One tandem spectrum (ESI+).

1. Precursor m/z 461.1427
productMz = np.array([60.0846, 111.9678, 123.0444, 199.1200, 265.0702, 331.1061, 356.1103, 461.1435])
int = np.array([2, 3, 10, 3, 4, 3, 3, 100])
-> Tentative composition C21H26NaO10+. Retention time: 228 s.
Peak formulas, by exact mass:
- 461.1435 = C21H26NaO10+ precursor
- 356.1103 = C14H21NaO9+•
- 265.0702 = C11H14NaO6+
- 123.0444 = C7H7O2+

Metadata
Sample origin: Cyrtopodium glutiniferum
Acquired on: Q Exactive Plus
Study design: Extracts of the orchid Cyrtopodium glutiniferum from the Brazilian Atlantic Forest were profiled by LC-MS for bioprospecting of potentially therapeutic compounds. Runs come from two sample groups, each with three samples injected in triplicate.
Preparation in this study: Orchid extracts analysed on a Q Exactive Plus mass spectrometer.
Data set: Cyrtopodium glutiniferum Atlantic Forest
